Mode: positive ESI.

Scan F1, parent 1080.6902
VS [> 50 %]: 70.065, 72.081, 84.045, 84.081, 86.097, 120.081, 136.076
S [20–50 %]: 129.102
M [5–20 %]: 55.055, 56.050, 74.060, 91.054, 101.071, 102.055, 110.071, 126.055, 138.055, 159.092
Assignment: Fragments with one fitting formula: 159.092 C10H11N2+, 138.055 C7H8NO2+, 136.076 C8H10NO+, 129.102 C6H13N2O+, 126.055 C6H8NO2+, 120.081 C8H10N+, 110.071 C5H8N3+, 102.055 C4H8NO2+, 101.071 C4H9N2O+, 91.054 C7H7+, 86.097 C5H12N+, 84.081 C5H10N+, 84.045 C4H6NO+, 74.060 C3H8NO+, 72.081 C4H10N+, 70.065 C4H8N+, 56.050 C3H6N+, 55.055 C4H7+. Commonly read as 136.076 (tyrosine immonium), 120.081 (phenylalanine immonium), 110.071 (histidine immonium), though other structures fit. No formula scored well. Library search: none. RT = 4.8 min

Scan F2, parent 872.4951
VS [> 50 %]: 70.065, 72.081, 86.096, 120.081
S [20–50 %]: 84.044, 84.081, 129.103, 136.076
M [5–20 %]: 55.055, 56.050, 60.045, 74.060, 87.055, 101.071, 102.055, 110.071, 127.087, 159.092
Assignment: Fragments with one fitting formula: 159.092 C10H11N2+, 136.076 C8H10NO+, 129.103 C6H13N2O+, 127.087 C6H11N2O+, 120.081 C8H10N+, 110.071 C5H8N3+, 102.055 C4H8NO2+, 101.071 C4H9N2O+, 87.055 C3H7N2O+, 86.096 C5H12N+, 84.081 C5H10N+, 84.044 C4H6NO+, 74.060 C3H8NO+, 72.081 C4H10N+, 70.065 C4H8N+, 60.045 C2H6NO+, 56.050 C3H6N+, 55.055 C4H7+. Commonly read as 136.076 (tyrosine immonium), 120.081 (phenylalanine immonium), 86.096 (leucine or isoleucine immonium), though other structures fit. No formula scored well. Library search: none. RT = 4.6 min

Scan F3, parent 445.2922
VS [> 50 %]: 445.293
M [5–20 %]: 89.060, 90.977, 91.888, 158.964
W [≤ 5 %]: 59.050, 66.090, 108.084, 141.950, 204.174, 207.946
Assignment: Composition C25H42NaO5+; not identified further. This ion alone may not settle the call. RT = 4.9 min

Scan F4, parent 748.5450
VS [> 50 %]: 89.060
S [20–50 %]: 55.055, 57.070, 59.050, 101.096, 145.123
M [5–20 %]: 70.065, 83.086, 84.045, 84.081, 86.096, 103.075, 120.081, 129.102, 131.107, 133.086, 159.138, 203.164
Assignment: Likely formula C36H74O14 ([M+NH4]+, ion C36H78NO14+). This scan alone may not settle the call. RT = 4.7 min.
Peak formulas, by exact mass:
  55.055: C4H7+
  57.070: C4H9+
  59.050: C3H7O+
  83.086: C6H11+
  89.060: C4H9O2+
  101.096: C6H13O+
  103.075: C5H11O2+
  131.107: C7H15O2+
  133.086: C6H13O3+
  145.123: C8H17O2+
  159.138: C9H19O2+
  203.164: C11H23O3+

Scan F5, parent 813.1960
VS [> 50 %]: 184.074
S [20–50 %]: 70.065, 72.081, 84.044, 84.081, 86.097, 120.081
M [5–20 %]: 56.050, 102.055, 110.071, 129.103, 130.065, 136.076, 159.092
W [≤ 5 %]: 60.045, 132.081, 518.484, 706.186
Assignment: Fragments with one fitting formula: 159.092 C10H11N2+, 136.076 C8H10NO+, 130.065 C9H8N+, 129.103 C6H13N2O+, 120.081 C8H10N+, 110.071 C5H8N3+, 102.055 C4H8NO2+, 86.097 C5H12N+, 84.081 C5H10N+, 84.044 C4H6NO+, 72.081 C4H10N+, 70.065 C4H8N+, 56.050 C3H6N+. Commonly read as 120.081 (phenylalanine immonium), 84.081 (lysine or pipecolate immonium), 84.044 (glutamate or glutamine fragment), though other structures fit. No formula scored well. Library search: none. RT = 4.5 min

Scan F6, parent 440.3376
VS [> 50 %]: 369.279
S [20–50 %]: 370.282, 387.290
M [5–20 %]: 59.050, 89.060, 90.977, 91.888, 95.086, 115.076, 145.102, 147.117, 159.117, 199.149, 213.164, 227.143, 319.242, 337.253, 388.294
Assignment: Likely Cholic Acid, Methyl Ester, COC(=O)CCC(C)C1CCC2C3C(O)CC4CC(O)CCC4(C)C3CC(O)C12C or a close isomer (C25H42O5, [M+NH4]+). Class: Steroids and steroid derivatives. RT = 4.9 min.
Peak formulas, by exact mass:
  59.050: C3H7O+
  95.086: C7H11+
  115.076: C6H11O2+
  145.102: C11H13+
  147.117: C11H15+
  159.117: C12H15+
  199.149: C15H19+
  213.164: C16H21+
  227.143: C16H19O+
  337.253: C24H33O+ loss of CH13NO4
  369.279: C25H37O2+ loss of H9NO3
  387.290: C25H39O3+ loss of 2 H2O + NH3
Ranked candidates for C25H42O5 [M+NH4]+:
  0.26 Cholic Acid, Methyl Ester, COC(=O)CCC(C)C1CCC2C3C(O)CC4CC(O)CCC4(C)C3CC(O)C12C
  0.06 CC(CC(C)C1CCC2C3C(O)CC4CC(O)CCC4(C)C3CC(O)C12C)C(=O)O
  0.03 COC(=O)CCC(C)C1CC(O)C2C3C(O)CC4CC(O)CCC4(C)C3CCC12C
  0.65 other

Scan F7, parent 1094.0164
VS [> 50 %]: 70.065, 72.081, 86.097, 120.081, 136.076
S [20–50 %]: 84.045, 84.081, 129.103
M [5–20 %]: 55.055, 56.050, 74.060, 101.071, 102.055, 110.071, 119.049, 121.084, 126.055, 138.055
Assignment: Fragments with one fitting formula: 138.055 C7H8NO2+, 136.076 C8H10NO+, 129.103 C6H13N2O+, 126.055 C6H8NO2+, 120.081 C8H10N+, 110.071 C5H8N3+, 102.055 C4H8NO2+, 101.071 C4H9N2O+, 86.097 C5H12N+, 84.081 C5H10N+, 84.045 C4H6NO+, 74.060 C3H8NO+, 72.081 C4H10N+, 70.065 C4H8N+, 56.050 C3H6N+, 55.055 C4H7+. Commonly read as 136.076 (tyrosine immonium), 120.081 (phenylalanine immonium), 86.097 (leucine or isoleucine immonium), though other structures fit. No formula scored well. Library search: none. RT = 4.6 min

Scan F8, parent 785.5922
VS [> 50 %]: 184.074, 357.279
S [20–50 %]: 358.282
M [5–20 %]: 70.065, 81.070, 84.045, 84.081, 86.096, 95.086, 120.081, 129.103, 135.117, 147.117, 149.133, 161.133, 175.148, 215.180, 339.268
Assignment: Fragments with one fitting formula: 161.133 C12H17+, 149.133 C11H17+, 147.117 C11H15+, 135.117 C10H15+, 129.103 C6H13N2O+, 120.081 C8H10N+, 95.086 C7H11+, 86.096 C5H12N+, 84.081 C5H10N+, 84.045 C4H6NO+, 81.070 C6H9+, 70.065 C4H8N+. No formula scored well. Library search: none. RT = 4.8 min

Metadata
Organism: Homo sapiens
Acquired on: Q Exactive
Study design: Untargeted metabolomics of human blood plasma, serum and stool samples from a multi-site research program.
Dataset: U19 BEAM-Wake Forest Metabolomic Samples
Keywords: Serum, Plasma, Fecal
